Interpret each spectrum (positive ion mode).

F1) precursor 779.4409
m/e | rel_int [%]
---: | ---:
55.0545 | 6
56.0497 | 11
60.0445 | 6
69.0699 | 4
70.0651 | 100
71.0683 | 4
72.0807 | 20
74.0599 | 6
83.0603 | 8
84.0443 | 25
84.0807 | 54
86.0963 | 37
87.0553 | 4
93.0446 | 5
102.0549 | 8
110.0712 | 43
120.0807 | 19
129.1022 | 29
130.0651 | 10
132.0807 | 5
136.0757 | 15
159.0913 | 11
Fragments with one fitting formula: 110.0712 C5H8N3+, 86.0963 C5H12N+, 84.0807 C5H10N+, 84.0443 C4H6NO+, 70.0651 C4H8N+. Often a marker: 110.0712 (histidine immonium), 86.0963 (leucine or isoleucine immonium), 84.0807 (lysine or pipecolate immonium); isomers are possible. Formula: undetermined. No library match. tR 4.8 min.

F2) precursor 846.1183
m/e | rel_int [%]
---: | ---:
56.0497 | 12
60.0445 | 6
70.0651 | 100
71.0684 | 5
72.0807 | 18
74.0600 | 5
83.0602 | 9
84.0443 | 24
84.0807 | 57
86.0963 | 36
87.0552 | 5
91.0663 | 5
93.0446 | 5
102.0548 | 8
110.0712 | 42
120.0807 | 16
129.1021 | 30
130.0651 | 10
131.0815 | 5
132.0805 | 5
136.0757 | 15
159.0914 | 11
Fragments with one fitting formula: 110.0712 C5H8N3+, 86.0963 C5H12N+, 84.0807 C5H10N+, 84.0443 C4H6NO+, 70.0651 C4H8N+. Often a marker: 110.0712 (histidine immonium), 86.0963 (leucine or isoleucine immonium), 84.0807 (lysine or pipecolate immonium); isomers are possible. Formula: undetermined. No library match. tR 4.8 min.

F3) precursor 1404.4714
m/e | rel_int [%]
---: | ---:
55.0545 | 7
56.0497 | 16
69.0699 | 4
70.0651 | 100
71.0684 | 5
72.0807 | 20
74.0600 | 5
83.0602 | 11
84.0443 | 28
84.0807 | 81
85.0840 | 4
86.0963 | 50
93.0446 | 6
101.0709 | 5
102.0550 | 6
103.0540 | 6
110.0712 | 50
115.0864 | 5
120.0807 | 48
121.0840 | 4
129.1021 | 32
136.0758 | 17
Fragments with one fitting formula: 110.0712 C5H8N3+, 86.0963 C5H12N+, 84.0807 C5H10N+, 84.0443 C4H6NO+, 70.0651 C4H8N+. Often a marker: 110.0712 (histidine immonium), 86.0963 (leucine or isoleucine immonium), 84.0807 (lysine or pipecolate immonium); isomers are possible. Formula: undetermined. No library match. tR 4.8 min.

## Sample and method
Source: Mus musculus
Acquired on: Q Exactive
Extract: 70% methanol
Material: liver
Data set: BAAT knockout mouse metabolome
